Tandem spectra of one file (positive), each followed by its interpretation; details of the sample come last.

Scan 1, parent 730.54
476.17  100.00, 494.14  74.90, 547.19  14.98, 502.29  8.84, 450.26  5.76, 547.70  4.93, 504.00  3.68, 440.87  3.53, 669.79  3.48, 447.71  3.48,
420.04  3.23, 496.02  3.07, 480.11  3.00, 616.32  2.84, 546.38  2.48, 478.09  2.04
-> Ion formula probably C40H77NO8P+. A better scan would help confirm this. It comes off at 18.9 min.

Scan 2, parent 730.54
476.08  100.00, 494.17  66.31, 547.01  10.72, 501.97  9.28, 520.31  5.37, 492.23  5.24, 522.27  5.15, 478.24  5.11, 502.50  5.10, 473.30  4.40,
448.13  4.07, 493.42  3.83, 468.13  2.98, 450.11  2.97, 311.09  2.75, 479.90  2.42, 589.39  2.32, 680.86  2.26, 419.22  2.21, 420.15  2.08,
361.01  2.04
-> Ion formula probably C40H77NO8P+. A better scan would help confirm this. It comes off at 18.9 min.

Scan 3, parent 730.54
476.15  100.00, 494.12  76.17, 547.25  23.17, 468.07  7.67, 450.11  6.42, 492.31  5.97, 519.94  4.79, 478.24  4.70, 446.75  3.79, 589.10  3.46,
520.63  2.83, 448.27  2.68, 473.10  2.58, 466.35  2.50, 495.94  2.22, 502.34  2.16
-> Ion formula probably C40H77NO8P+. A better scan would help confirm this. It comes off at 19.0 min.

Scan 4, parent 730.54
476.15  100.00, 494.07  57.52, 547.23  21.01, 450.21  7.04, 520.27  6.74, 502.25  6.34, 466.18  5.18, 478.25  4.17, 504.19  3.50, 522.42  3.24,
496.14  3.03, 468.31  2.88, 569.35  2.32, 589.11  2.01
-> Ion formula probably C40H77NO8P+. A better scan would help confirm this. It comes off at 19.0 min.

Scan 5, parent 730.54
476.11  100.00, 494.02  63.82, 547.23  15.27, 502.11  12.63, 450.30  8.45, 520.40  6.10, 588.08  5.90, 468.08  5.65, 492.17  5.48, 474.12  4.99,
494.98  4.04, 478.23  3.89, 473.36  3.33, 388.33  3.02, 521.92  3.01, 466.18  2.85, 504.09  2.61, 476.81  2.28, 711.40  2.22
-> Ion formula probably C40H77NO8P+. A better scan would help confirm this. It comes off at 19.0 min.

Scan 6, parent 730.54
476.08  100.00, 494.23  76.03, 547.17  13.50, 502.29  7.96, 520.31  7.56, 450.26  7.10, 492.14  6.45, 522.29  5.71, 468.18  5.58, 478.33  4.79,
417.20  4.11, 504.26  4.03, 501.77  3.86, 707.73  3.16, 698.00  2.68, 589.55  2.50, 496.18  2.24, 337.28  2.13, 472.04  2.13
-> Ion formula probably C40H77NO8P+. A better scan would help confirm this. It comes off at 19.0 min.

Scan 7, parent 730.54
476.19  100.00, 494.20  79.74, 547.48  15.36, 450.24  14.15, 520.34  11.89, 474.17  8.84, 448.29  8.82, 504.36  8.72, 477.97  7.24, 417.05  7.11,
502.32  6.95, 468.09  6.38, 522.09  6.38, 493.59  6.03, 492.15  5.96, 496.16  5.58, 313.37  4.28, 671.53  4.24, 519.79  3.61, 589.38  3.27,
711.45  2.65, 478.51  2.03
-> Ion formula probably C40H77NO8P+. A better scan would help confirm this. It comes off at 19.1 min.

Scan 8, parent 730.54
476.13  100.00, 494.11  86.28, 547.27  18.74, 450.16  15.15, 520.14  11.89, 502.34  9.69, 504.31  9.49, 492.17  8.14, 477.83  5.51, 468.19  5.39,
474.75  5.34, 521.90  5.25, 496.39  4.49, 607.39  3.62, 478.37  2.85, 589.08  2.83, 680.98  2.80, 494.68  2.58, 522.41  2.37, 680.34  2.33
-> Ion formula probably C40H77NO8P+. A better scan would help confirm this. It comes off at 19.1 min.

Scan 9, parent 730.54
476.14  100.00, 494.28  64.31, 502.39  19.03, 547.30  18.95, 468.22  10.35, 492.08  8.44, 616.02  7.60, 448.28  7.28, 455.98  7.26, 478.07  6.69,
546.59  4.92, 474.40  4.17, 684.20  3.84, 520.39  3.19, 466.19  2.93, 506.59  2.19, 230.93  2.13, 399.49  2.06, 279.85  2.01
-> Ion formula probably C40H77NO8P+. A better scan would help confirm this. It comes off at 19.1 min.

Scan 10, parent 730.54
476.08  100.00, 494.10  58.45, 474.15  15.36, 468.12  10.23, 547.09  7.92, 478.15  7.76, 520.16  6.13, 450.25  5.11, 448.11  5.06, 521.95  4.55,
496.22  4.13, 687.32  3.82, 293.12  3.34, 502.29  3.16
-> Ion formula probably C40H77NO8P+. A better scan would help confirm this. It comes off at 19.1 min.

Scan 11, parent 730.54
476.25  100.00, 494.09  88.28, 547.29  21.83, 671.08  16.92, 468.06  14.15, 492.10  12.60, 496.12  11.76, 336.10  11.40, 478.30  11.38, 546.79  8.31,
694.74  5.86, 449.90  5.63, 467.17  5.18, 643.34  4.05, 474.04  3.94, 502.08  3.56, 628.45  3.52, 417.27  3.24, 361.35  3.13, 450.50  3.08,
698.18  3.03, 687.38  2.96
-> Ion formula probably C40H77NO8P+. A better scan would help confirm this. It comes off at 19.2 min.

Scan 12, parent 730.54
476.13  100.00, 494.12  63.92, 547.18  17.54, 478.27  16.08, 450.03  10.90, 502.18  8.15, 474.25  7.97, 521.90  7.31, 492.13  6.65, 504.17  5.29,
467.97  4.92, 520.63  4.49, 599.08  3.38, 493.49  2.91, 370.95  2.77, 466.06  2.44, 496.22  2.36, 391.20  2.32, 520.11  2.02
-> Ion formula probably C40H77NO8P+. A better scan would help confirm this. It comes off at 19.2 min.

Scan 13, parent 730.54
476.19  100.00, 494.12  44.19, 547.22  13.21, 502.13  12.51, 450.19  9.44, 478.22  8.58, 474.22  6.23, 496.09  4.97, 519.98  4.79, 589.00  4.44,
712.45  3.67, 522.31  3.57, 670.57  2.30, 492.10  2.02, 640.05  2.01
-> Ion formula probably C40H77NO8P+. A better scan would help confirm this. It comes off at 19.2 min.

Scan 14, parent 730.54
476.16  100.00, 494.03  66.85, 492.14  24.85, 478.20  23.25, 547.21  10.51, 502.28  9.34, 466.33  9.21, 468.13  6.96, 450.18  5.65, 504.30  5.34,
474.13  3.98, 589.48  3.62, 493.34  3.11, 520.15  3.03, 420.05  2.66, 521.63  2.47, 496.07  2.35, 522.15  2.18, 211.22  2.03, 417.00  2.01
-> Ion formula probably C40H77NO8P+. A better scan would help confirm this. It comes off at 19.3 min.

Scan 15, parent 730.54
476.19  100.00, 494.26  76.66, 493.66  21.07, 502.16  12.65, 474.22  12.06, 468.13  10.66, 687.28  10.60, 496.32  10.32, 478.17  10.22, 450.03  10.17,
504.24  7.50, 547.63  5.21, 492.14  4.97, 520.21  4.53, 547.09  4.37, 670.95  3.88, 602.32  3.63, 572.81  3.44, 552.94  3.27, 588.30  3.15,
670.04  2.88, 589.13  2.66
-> Ion formula probably C40H77NO8P+. A better scan would help confirm this. It comes off at 19.3 min.

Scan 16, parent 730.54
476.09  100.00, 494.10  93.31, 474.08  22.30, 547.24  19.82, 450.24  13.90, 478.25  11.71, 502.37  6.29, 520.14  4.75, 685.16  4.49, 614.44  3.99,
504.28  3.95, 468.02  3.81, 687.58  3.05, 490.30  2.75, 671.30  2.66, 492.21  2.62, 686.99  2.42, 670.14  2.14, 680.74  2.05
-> Ion formula probably C40H77NO8P+. A better scan would help confirm this. It comes off at 19.3 min.

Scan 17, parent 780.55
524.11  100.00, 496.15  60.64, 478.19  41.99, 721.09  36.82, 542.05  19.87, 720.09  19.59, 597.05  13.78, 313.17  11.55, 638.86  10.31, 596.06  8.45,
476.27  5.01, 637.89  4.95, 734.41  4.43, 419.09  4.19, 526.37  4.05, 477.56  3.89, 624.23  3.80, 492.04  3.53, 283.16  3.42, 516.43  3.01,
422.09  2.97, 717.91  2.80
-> Ion formula probably C44H79NO8P+. It comes off at 19.8 min.

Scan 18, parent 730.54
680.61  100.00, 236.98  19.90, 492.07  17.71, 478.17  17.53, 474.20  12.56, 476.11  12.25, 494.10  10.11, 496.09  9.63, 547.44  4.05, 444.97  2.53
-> Ion formula probably C40H77NO8P+. A better scan would help confirm this. It comes off at 19.9 min.

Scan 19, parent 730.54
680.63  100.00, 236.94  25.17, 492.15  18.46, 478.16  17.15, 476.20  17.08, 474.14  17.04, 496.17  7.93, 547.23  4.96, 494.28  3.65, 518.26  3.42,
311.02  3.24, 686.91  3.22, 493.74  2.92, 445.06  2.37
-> Ion formula probably C40H77NO8P+. A better scan would help confirm this. It comes off at 19.9 min.

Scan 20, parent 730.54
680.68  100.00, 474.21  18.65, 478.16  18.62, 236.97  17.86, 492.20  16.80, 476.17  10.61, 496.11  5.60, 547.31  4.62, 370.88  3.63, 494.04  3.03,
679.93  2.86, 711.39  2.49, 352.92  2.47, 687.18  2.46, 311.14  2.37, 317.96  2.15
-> Ion formula probably C40H77NO8P+. A better scan would help confirm this. It comes off at 19.9 min.

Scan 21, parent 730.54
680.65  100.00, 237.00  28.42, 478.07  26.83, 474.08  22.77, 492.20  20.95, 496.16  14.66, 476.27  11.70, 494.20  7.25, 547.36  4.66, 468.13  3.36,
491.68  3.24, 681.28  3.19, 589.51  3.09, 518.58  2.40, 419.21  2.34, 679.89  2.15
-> Ion formula probably C40H77NO8P+. It comes off at 19.9 min.

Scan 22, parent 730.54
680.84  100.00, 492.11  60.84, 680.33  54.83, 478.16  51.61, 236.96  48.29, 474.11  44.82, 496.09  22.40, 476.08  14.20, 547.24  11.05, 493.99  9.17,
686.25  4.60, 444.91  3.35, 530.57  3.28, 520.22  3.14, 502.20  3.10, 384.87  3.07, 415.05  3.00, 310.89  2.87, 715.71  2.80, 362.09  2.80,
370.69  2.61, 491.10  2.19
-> Ion formula probably C40H77NO8P+. A better scan would help confirm this. It comes off at 19.9 min.

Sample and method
Organism or sample type: Homo sapiens
Preparation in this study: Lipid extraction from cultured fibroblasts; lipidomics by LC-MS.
Treatment: mock infection
Material: fibroblast cells
Dataset: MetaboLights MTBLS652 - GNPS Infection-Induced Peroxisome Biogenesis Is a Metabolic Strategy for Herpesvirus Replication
